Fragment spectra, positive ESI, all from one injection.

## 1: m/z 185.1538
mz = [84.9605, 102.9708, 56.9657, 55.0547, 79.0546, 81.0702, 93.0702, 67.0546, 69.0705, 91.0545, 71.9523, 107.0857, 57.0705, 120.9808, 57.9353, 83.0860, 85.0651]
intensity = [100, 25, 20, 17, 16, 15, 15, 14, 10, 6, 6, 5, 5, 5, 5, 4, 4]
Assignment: Likely formula C11H20O2 ([M+H]+, ion C11H21O2+). Some main peaks are unassigned, so the spectrum may be mixed. Eluted at 6.2 min.

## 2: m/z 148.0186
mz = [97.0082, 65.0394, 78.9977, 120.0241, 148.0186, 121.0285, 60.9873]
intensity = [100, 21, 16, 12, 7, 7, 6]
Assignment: Composition C11H2N+; not identified further. May be an in-source fragment. Eluted at 6.2 min.

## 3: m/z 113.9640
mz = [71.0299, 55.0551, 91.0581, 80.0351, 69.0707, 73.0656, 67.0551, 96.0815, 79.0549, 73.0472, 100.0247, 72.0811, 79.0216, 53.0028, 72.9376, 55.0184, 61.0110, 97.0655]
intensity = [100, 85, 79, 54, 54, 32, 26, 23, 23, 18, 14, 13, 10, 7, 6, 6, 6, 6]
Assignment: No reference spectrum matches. No confident formula. Eluted at 6.3 min.

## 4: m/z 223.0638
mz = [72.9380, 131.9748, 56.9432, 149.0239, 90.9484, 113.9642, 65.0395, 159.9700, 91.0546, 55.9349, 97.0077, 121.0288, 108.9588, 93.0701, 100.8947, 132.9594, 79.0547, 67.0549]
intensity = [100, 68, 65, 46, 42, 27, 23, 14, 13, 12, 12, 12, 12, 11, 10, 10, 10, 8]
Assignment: Likely iron adduct ion: FeC8H15N4+. Confidence 0.82. Eluted at 6.3 min.

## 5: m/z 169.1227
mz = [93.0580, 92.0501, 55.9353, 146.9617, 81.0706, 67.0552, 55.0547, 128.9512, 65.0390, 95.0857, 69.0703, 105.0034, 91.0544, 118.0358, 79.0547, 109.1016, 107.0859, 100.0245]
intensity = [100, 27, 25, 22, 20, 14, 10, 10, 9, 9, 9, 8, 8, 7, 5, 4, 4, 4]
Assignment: Likely formula C10H16O2 ([M+H]+, ion C10H17O2+). Some main peaks are unassigned, so the spectrum may be mixed. Eluted at 6.4 min.

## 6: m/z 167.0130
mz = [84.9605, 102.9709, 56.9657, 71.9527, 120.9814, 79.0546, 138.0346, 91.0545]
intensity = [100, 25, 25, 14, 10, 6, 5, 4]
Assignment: Likely calcium adduct ion: CaC5H7N2O2+. Confidence 0.75. Eluted at 6.4 min.

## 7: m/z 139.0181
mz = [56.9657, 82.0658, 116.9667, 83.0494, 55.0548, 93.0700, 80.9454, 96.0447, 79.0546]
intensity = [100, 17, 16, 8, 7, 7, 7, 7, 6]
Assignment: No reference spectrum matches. No confident formula. Small ions: 55.0548 C4H7+. Eluted at 6.4 min.

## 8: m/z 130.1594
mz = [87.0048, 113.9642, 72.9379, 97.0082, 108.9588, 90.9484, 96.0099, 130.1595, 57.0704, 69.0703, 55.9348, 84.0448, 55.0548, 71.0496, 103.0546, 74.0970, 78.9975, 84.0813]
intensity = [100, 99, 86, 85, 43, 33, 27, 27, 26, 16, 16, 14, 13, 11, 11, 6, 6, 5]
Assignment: Ion formula probably C8H20N+. This spectrum alone may not be enough to confirm it. Some main peaks are unassigned, so the spectrum may be mixed. Eluted at 6.4 min.

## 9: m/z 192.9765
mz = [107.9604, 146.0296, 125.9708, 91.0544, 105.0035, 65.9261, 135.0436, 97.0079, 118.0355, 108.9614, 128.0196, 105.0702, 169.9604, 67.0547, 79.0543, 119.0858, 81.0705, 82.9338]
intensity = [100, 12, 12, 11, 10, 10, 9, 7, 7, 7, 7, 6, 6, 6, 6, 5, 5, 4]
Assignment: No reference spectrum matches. No confident formula. Eluted at 6.5 min.

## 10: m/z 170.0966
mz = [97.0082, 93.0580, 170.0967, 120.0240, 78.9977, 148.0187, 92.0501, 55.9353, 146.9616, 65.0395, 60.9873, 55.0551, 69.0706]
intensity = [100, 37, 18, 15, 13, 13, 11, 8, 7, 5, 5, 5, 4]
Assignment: Composition C12H12N+; not identified further. Eluted at 6.5 min.

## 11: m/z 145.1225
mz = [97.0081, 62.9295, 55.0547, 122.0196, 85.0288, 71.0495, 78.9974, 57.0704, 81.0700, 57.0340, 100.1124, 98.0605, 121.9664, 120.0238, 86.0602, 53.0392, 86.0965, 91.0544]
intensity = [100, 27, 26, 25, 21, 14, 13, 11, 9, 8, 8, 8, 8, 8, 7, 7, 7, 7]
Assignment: Likely formula C8H16O2 ([M+H]+, ion C8H17O2+). Some main peaks are unassigned, so the spectrum may be mixed. Eluted at 6.5 min.

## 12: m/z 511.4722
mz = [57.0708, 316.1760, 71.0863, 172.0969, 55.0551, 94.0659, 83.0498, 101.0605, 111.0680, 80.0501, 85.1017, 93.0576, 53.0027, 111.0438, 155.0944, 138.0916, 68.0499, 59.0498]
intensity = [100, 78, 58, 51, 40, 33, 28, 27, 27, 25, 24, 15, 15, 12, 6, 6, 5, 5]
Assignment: Ion formula probably C32H63O4+. A better scan would help confirm this. Confidence 0.74. Eluted at 6.5 min.
Peaks:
- 53.0027 C3HO+
- 55.0551 C4H7+
- 57.0708 C4H9+
- 59.0498 C3H7O+
- 71.0863 C5H11+
- 83.0498 C5H7O+
- 85.1017 C6H13+
- 101.0605 C5H9O2+
- 111.0438 C6H7O2+

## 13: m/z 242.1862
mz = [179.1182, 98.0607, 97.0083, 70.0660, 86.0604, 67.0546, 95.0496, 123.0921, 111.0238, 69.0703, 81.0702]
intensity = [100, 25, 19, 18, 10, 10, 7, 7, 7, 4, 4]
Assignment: Ion formula probably C12H24N3O2+. Confidence 0.65. Eluted at 6.5 min.
Peaks:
- 67.0546 C5H7+
- 69.0703 C5H9+
- 70.0660 C4H8N+
- 81.0702 C6H9+
- 86.0604 C4H8NO+
- 95.0496 C6H7O+
- 98.0607 C5H8NO+
- 123.0921 C7H11N2+
- 179.1182 C10H15N2O+

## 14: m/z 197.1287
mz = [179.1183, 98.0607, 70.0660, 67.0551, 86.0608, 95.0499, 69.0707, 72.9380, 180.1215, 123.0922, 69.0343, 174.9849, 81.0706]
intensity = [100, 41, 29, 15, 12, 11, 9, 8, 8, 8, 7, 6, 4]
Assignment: Likely formula C10H16N2O2 ([M+H]+, ion C10H17N2O2+). Confidence 0.84. Eluted at 6.5 min.
Peaks:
- 67.0551 C5H7+
- 69.0343 C4H5O+
- 69.0707 C5H9+
- 70.0660 C4H8N+
- 81.0706 C6H9+
- 86.0608 C4H8NO+
- 95.0499 C6H7O+
- 98.0607 C5H8NO+
- 123.0922 C7H11N2+
- 179.1183 C10H15N2O+

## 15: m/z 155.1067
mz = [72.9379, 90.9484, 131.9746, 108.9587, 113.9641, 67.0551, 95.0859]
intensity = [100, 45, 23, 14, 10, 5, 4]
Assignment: Likely formula C9H14O2 ([M+H]+, ion C9H15O2+). Some main peaks are unassigned, so the spectrum may be mixed. Eluted at 6.5 min.

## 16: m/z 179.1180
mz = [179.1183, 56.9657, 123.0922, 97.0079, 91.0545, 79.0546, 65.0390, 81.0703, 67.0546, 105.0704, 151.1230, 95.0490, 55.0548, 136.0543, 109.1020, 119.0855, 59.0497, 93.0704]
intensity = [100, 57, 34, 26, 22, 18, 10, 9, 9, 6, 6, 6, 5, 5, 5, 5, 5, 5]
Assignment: Ion formula probably C10H15N2O+. Confidence 0.55. Eluted at 6.5 min.
Peaks:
- 55.0548 C4H7+
- 59.0497 C3H7O+
- 65.0390 C5H5+
- 67.0546 C5H7+
- 79.0546 C6H7+
- 81.0703 C6H9+
- 91.0545 C7H7+
- 93.0704 C7H9+
- 95.0490 C6H7O+
- 105.0704 C8H9+
- 109.1020 C8H13+
- 119.0855 C9H11+
- 123.0922 C7H11N2+
- 151.1230 C9H15N2+
- 179.1183 precursor

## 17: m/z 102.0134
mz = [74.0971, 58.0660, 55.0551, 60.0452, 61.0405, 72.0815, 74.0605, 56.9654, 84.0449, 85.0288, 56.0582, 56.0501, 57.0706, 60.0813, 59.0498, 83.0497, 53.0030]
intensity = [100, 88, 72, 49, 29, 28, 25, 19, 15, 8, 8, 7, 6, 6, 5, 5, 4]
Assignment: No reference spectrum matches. No confident formula. Eluted at 6.5 min.

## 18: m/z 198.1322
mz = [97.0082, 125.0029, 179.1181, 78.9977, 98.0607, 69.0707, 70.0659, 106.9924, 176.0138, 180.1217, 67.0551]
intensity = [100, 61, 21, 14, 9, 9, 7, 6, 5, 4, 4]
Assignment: Ion formula probably C10H17N2O2+. The selected precursor is its M+1 isotope peak. Eluted at 6.5 min.

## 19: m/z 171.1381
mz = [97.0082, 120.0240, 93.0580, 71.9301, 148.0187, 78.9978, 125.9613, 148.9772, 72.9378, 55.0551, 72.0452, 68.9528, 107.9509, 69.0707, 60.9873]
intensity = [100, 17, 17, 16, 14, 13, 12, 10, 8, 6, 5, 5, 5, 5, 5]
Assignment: Likely formula C10H18O2 ([M+H]+, ion C10H19O2+). Some main peaks are unassigned, so the spectrum may be mixed. Eluted at 6.5 min.

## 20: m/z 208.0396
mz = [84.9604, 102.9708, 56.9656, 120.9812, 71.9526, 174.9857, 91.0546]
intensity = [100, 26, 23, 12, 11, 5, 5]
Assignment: Likely inorganic or metal-containing ion. Confidence 0.80. Eluted at 6.5 min.

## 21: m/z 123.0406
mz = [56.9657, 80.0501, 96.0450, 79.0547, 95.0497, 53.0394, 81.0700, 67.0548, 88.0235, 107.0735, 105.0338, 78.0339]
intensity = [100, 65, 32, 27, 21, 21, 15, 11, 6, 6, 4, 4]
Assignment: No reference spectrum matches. No confident formula. Small ions: 67.0548 C5H7+. Eluted at 6.5 min.

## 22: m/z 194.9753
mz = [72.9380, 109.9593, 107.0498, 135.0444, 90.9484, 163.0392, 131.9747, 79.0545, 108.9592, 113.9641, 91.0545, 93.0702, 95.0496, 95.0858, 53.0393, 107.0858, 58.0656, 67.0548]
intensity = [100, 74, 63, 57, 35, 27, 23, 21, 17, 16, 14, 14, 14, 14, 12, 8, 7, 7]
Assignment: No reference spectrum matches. No confident formula. Eluted at 6.6 min.

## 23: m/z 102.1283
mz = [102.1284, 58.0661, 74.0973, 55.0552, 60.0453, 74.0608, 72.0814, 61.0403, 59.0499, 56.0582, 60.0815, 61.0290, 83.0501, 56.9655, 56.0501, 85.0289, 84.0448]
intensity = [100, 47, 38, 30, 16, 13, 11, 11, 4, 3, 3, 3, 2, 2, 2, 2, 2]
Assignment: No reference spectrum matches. No confident formula. Losses from the precursor: C2H4 to 74.0973. Small ions: 72.0814 C4H10N+. Eluted at 6.6 min.

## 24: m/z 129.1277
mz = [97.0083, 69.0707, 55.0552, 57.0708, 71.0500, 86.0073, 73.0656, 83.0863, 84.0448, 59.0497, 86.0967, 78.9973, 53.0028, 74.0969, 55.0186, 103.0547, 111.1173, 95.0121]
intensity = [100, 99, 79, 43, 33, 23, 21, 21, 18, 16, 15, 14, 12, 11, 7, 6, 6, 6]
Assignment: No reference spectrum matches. No confident formula. Losses from the precursor: C2H6O to 83.0863, C4H8 to 73.0656. Small ions: 111.1173 C8H15+, 86.0967 C5H12N+, 74.0969 C4H12N+, 59.0497 C3H7O+. Possible markers: 86.0967 (leucine or isoleucine immonium). Eluted at 6.6 min.

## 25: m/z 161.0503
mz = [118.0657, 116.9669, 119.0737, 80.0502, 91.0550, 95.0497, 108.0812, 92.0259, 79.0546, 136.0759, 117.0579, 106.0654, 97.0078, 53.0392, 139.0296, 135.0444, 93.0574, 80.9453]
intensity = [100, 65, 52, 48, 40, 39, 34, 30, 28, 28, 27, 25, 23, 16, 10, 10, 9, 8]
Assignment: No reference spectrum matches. No confident formula. Eluted at 6.6 min.

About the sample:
MS platform: Thermo-Fisher Q-Orbitrap MS/MS
Preparation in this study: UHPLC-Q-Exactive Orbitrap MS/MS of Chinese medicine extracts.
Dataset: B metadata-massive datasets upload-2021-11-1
